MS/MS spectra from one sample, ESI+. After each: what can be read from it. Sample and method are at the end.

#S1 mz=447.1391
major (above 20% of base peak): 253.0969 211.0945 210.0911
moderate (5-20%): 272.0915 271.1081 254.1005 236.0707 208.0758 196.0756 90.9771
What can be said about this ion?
C21H23N2O9+; most likely C21H22N2O9 as [M+H]+. No structure assigned. (p = 0.78). RT = 2.4 min.
Assigned peaks: 196.0756: C13H10NO+; 208.0758: C14H10NO+; 210.0911: C14H12NO+; 236.0707: C15H10NO2+; 253.0969: C15H13N2O2+; 271.1081: C15H15N2O3+; 272.0915: C15H14NO4+
Possible structures for C21H22N2O9 [M+H]+ (probability): NC(=O)N1c2ccccc2C(O)C(OC2OC(C(=O)O)C(O)C(O)C2O)c2ccccc21 0.50; something else 0.50

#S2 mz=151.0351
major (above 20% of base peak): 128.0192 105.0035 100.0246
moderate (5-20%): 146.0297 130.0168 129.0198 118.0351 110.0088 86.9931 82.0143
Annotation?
Likely magnesium adduct ion: MgC5H7N2O2+. (p = 0.79). RT = 2.4 min

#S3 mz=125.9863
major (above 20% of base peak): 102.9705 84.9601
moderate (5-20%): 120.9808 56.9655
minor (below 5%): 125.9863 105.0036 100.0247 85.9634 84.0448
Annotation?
Likely calcium adduct ion: CaC3H4NO2+. (p = 0.65). RT = 2.5 min

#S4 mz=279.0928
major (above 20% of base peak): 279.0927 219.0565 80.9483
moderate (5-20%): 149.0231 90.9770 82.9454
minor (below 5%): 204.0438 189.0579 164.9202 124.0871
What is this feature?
Composition C18H16OP+; not identified further. A better scan would help confirm this. RT = 2.5 min

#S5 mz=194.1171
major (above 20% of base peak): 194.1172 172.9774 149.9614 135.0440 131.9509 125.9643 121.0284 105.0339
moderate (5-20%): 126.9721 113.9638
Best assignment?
C11H16NO2+; most likely C11H15NO2 as [M+H]+. No structure assigned. RT = 2.5 min

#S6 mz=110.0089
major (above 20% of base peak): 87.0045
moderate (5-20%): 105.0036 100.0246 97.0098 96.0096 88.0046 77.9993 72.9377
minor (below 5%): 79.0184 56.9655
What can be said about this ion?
Likely magnesium adduct ion: MgC3H4NO2+. (p = 0.94). RT = 2.5 min

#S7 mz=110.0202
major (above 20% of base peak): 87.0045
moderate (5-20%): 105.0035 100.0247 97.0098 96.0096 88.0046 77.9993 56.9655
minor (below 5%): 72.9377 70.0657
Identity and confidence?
Likely magnesium adduct ion: MgC2H4N3O+. (p = 0.91). RT = 2.5 min

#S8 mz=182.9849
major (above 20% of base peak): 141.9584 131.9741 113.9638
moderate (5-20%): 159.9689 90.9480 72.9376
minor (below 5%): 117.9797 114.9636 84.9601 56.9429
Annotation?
Reads as inorganic or metal-containing ion. (p = 0.80). RT = 2.6 min

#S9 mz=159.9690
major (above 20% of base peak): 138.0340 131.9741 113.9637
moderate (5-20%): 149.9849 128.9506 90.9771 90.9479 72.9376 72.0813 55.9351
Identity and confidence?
Reads as inorganic or metal-containing ion. (p = 0.80). RT = 2.6 min

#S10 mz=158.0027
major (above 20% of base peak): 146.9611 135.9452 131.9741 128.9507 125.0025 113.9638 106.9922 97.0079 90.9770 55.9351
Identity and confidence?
No annotation. RT = 2.6 min

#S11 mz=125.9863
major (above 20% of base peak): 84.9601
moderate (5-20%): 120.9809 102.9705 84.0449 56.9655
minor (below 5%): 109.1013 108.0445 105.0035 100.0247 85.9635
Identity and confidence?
Likely calcium adduct ion: CaC3H4NO2+. (p = 0.65). RT = 2.6 min

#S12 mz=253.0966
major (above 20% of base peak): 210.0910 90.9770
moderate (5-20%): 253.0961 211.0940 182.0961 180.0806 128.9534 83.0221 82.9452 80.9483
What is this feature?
C15H13N2O2+; most likely C15H12N2O2 as [M+H]+. No structure assigned. (p = 0.87). RT = 2.6 min.
Assigned peaks: 180.0806: C13H10N+ (C2H3NO2 lost); 182.0961: C13H12N+ (C2HNO2 lost); 210.0910: C14H12NO+ (HNCO lost); 253.0961: C15H13N2O2+ (precursor)
Possible structures for C15H12N2O2 [M+H]+ (probability): Carbamazepine-10,11-epoxide, NC(=O)N1c2ccccc2C2OC2c2ccccc21 0.19; 2-Hydroxycarbamazepine, NC(=O)N1c2ccccc2C=Cc2cc(O)ccc21 0.07; 3-Hydroxycarbamazepine, NC(=O)N1c2ccccc2C=Cc2ccc(O)cc21 0.03; something else 0.71

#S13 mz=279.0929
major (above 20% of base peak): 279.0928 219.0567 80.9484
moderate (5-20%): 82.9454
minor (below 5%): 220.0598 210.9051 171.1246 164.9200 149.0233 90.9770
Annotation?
Composition C18H16OP+; not identified further. A better scan would help confirm this. RT = 2.7 min

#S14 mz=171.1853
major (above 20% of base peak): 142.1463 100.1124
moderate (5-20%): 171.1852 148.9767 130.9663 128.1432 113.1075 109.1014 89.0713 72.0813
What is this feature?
C10H23N2+; most likely C10H22N2 as [M+H]+. No structure assigned. (p = 0.89). RT = 2.7 min.
Assigned peaks: 72.0813: C4H10N+ (C6H13N lost); 100.1124: C6H14N+ (C4H9N lost); 113.1075: C6H13N2+ (C4H10 lost); 128.1432: C8H18N+ (C2H5N lost); 171.1852: C10H23N2+ (precursor)
Possible structures for C10H22N2 [M+H]+ (probability): N,N,N',N'-tetraethylethene-1,2-diamine, CCN(C=CN(CC)CC)CC 0.17; something else 0.83

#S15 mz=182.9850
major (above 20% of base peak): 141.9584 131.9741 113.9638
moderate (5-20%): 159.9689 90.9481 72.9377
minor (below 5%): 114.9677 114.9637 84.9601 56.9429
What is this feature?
Reads as inorganic or metal-containing ion. (p = 0.80). RT = 2.7 min

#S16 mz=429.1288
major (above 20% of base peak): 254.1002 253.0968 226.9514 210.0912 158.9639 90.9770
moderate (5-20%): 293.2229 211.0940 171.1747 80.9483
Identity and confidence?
Ion formula probably C21H21N2O8+. This ion alone may not settle the call. Some main peaks are unassigned, so the spectrum may be mixed. RT = 2.8 min

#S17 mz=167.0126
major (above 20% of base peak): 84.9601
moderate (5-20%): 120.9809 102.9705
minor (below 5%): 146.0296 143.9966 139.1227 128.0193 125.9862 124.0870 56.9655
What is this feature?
Reads as inorganic or metal-containing ion. (p = 0.80). RT = 2.8 min

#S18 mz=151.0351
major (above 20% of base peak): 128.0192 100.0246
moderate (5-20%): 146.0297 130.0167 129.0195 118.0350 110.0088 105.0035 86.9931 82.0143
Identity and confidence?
Likely magnesium adduct ion: MgC5H7N2O2+. (p = 0.79). RT = 2.8 min

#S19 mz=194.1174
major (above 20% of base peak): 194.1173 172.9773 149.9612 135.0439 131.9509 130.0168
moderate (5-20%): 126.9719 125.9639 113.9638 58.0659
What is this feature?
Composition C11H16NO2+; not identified further. A better scan would help confirm this. RT = 2.9 min

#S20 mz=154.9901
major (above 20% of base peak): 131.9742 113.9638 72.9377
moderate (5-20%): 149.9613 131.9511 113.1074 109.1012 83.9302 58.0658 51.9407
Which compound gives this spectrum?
Reads as inorganic or metal-containing ion. (p = 0.80). RT = 2.9 min

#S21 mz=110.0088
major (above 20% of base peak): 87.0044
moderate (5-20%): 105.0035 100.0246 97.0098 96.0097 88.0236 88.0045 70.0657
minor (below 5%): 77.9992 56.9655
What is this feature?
Likely magnesium adduct ion: MgC3H4NO2+. (p = 0.94). RT = 2.9 min

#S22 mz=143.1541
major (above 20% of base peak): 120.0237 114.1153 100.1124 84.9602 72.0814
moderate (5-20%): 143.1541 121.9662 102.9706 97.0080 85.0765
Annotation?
C8H19N2+; most likely C8H18N2 as [M+H]+. No structure assigned. (p = 0.74). RT = 2.9 min.
Assigned peaks: 72.0814: C4H10N+ (C4H9N lost); 85.0765: C4H9N2+ (C4H10 lost); 100.1124: C6H14N+ (C2H5N lost); 143.1541: C8H19N2+ (precursor)

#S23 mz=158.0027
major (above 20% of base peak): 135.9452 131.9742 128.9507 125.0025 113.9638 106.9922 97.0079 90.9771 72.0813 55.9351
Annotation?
No annotation. RT = 2.9 min

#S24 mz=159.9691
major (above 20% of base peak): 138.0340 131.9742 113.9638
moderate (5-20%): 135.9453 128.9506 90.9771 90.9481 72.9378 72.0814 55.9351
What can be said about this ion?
Reads as inorganic or metal-containing ion. (p = 0.80). RT = 3.0 min

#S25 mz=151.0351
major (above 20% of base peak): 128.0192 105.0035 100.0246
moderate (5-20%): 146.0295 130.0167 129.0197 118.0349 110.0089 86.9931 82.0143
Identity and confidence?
Likely magnesium adduct ion: MgC5H7N2O2+. (p = 0.79). RT = 3.0 min

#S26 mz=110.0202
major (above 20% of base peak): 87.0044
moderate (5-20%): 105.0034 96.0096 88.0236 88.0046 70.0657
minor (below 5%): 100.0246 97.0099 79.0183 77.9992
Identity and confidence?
Likely magnesium adduct ion: MgC2H4N3O+. (p = 0.91). RT = 3.0 min

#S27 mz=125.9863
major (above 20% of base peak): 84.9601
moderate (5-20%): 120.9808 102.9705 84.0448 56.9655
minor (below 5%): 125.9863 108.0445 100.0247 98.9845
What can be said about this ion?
Likely calcium adduct ion: CaC3H4NO2+. (p = 0.65). RT = 3.0 min

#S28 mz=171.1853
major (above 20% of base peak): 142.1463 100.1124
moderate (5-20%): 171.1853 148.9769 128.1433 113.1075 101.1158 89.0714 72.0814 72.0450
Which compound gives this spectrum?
C10H23N2+; most likely C10H22N2 as [M+H]+. No structure assigned. (p = 0.89). RT = 3.1 min.
Assigned peaks: 72.0814: C4H10N+ (C6H13N lost); 100.1124: C6H14N+ (C4H9N lost); 113.1075: C6H13N2+ (C4H10 lost); 128.1433: C8H18N+ (C2H5N lost); 171.1853: C10H23N2+ (precursor)
Possible structures for C10H22N2 [M+H]+ (probability): N,N,N',N'-tetraethylethene-1,2-diamine, CCN(C=CN(CC)CC)CC 0.17; something else 0.83

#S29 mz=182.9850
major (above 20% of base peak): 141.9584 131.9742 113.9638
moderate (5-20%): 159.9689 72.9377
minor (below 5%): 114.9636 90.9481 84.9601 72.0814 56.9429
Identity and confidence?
Reads as inorganic or metal-containing ion. (p = 0.80). RT = 3.1 min

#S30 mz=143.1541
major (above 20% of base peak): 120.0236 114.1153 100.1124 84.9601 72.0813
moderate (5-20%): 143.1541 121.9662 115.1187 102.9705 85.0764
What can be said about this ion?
C8H19N2+; most likely C8H18N2 as [M+H]+. No structure assigned. (p = 0.74). RT = 3.1 min.
Assigned peaks: 72.0813: C4H10N+ (C4H9N lost); 85.0764: C4H9N2+ (C4H10 lost); 100.1124: C6H14N+ (C2H5N lost); 143.1541: C8H19N2+ (precursor)

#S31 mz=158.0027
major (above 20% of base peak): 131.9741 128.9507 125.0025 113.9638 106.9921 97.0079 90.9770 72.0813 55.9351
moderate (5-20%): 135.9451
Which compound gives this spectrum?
No confident match or formula. RT = 3.1 min

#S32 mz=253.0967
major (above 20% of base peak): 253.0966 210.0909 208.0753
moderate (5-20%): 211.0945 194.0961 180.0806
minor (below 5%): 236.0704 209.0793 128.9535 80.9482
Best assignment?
[M+H]+ of C15H12N2O2; a weak lead is Oxcarbazepine, NC(=O)N1c2ccccc2CC(=O)c2ccccc21 or something close to it. (p = 0.69). RT = 3.1 min.
Assigned peaks: 180.0806: C13H10N+ (C2H3NO2 lost); 194.0961: C14H12N+ (CHNO2 lost); 208.0753: C14H10NO+ (CH3NO lost); 210.0909: C14H12NO+ (HNCO lost); 253.0966: C15H13N2O2+ (precursor)
Possible structures for C15H12N2O2 [M+H]+ (probability): Oxcarbazepine, NC(=O)N1c2ccccc2CC(=O)c2ccccc21 0.36; NC(=O)N1C2=CC3OC3C=C2C=Cc2ccccc21 0.10; Carbamazepine-10,11-epoxide, NC(=O)N1c2ccccc2C2OC2c2ccccc21 0.04; 2-Hydroxycarbamazepine, NC(=O)N1c2ccccc2C=Cc2cc(O)ccc21 0.03; something else 0.47

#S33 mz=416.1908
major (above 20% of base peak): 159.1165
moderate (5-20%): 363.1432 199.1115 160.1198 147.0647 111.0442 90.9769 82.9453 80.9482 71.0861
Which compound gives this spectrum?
C19H30NO9+; most likely C19H26O9 as [M+NH4]+. No structure assigned. A better scan would help confirm this. (p = 0.93). RT = 3.1 min.
Assigned peaks: 71.0861: C5H11+; 111.0442: C6H7O2+; 147.0647: C6H11O4+; 159.1165: C12H15+; 199.1115: C14H15O+; 363.1432: C19H23O7+ (2 H2O + NH3 lost)

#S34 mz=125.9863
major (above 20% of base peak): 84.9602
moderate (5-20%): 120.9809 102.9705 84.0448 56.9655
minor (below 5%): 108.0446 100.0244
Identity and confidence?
Likely calcium adduct ion: CaC3H4NO2+. (p = 0.65). RT = 3.2 min

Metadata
Organism or sample type: Homo sapiens
Instrument: Q Exactive
Study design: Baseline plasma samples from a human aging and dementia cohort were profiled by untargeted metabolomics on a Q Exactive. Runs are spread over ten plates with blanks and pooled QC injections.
Material: blood plasma
Dataset: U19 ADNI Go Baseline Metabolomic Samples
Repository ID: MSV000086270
